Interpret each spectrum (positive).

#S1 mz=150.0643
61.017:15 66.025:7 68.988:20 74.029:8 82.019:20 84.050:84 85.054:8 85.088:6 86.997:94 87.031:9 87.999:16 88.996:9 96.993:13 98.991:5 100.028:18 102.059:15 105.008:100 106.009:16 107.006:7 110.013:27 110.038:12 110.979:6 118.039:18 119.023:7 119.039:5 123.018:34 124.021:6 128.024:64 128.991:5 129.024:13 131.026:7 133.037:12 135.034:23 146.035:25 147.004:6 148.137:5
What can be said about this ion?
Mass differences fit NH3 to 133.037, CH4O to 118.039, C2H7N to 105.008. tR 0.3 min.

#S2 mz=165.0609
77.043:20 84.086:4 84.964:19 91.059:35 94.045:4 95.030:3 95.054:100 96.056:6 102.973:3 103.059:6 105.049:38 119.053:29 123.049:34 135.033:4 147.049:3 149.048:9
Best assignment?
Mass differences fit C2H2O to 123.049, C2H2O3 to 91.059. tR 0.5 min.

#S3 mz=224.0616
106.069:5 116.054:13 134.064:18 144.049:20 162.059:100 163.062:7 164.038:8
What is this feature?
Formula candidates: C7H14NO5S+ 0.23. tR 0.7 min.

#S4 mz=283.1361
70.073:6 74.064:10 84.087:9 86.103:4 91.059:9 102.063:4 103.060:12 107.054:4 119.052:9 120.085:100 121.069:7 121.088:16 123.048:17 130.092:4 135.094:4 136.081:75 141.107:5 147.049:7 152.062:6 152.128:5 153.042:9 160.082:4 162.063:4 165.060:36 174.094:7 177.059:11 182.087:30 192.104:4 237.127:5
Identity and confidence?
Formula candidates: C10H23N2O5S+ 0.10. tR 0.9 min.

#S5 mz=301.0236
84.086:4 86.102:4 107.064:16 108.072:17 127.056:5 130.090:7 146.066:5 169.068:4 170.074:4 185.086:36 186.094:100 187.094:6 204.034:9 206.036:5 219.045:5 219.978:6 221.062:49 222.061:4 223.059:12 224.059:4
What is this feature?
Formula candidates: C12H14ClN2OS2+ 0.41. tR 1.4 min.

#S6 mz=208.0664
107.056:7 116.053:8[C5H10NS+] 134.067:4 144.048:48[C6H10NOS+] 148.043:21[C5H10NO2S+] 162.059:100[C6H12NO2S+] 163.059:6
What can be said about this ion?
Likely formula C7H13NO4S ([M+H]+, ion C7H14NO4S+). Likely class: Carboxylic acids and derivatives. tR 1.6 min.

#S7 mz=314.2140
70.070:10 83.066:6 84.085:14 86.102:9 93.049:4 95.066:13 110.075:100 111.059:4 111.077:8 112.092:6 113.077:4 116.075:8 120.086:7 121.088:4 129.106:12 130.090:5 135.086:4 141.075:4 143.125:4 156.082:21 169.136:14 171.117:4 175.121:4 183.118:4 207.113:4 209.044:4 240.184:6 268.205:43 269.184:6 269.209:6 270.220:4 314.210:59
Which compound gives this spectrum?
Small ions: 156.082 C11H10N+. tR 2.5 min.

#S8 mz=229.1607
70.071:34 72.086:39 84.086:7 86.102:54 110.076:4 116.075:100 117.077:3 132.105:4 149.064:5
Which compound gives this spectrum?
Tentative composition C16H21O+. Possibly formed in the source. Much of the strong signal is not assigned to this ion. tR 2.5 min.

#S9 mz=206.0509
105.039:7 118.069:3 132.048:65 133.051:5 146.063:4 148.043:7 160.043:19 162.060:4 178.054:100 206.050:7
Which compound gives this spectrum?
Formula candidates: C7H12NO4S+ 0.56. If right, neutral C7H11NO4S, [M+H]+. Under C7H12NO4S+: fragments: 178.054 C6H12NO3S+, 162.060 C6H12NO2S+, 160.043 C6H10NO2S+, 148.043 C5H10NO2S+, 132.048 C5H10NOS+, 105.039 C4H9OS+. tR 2.5 min.

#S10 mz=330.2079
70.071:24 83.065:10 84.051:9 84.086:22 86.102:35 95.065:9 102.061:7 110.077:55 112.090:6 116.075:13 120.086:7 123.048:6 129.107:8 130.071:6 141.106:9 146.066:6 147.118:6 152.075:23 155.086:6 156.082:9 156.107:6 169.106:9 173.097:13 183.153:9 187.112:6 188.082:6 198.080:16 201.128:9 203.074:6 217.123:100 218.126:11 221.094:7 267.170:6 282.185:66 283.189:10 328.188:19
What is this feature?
Small ions: 156.082 C11H10N+, 147.118 C11H15+. tR 2.6 min.

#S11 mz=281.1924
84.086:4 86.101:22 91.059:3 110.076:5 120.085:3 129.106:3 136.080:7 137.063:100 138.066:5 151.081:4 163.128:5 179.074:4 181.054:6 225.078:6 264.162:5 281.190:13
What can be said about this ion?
Formula candidates: C12H29N2O3S+ 0.22. tR 2.7 min.

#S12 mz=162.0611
79.060:4 89.044:38[C4H9S+] 91.059:3 105.049:4 106.070:6[C4H12NS+] 107.053:11[C4H11OS+] 116.054:100[C5H10NS+] 117.059:9 133.057:8 134.064:37[C5H12NOS+] 144.049:62[C6H10NOS+] 145.053:5 162.059:44[C6H12NO2S+ (precursor)]
Identity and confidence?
Likely formula C6H11NO2S ([M+H]+, ion C6H12NO2S+). tR 2.7 min.

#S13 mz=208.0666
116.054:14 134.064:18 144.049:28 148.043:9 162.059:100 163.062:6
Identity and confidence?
Formula candidates: C7H14NO4S+ 0.63. If right, neutral C7H13NO4S, [M+H]+. Under C7H14NO4S+: peaks explained: 162.059 C6H12NO2S+, 148.043 C5H10NO2S+, 144.049 C6H10NOS+, 134.064 C5H12NOS+, 116.054 C5H10NS+. tR 2.8 min.

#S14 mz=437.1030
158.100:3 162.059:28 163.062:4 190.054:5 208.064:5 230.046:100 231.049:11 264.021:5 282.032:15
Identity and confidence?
Formula candidates: C19H21N2O8S+ 0.13. tR 2.8 min.

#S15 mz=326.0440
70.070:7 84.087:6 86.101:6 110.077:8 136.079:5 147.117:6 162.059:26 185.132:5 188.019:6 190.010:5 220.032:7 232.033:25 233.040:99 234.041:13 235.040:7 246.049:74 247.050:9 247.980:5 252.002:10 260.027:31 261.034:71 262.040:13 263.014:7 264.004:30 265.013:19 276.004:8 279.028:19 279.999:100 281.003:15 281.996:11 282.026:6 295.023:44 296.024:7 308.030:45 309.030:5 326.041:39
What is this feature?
Likely metal adduct ion. tR 2.8 min.

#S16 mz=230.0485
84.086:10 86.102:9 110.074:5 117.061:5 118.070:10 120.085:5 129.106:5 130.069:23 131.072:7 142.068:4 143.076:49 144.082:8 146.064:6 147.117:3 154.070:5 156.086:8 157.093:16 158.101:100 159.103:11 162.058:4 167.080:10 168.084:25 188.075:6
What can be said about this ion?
Tentative composition C7H13NNaO4S+. Another ion of the same compound would help confirm this. Much of the strong signal is not assigned to this ion. tR 2.8 min.

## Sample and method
Species: Mus musculus
MS platform: impact
Sample metadata: health: healthy; latitude and longitude as deposited: 32.84 N, 117.26 W; method: LC-MS C18 positive ESI, maXis Impact; extract: 50% methanol; time: day 3 post-infection; material: feces; infection phase: post; treatment: uninfected control
Tags: Chagas, fecal, Trypanosoma cruzi
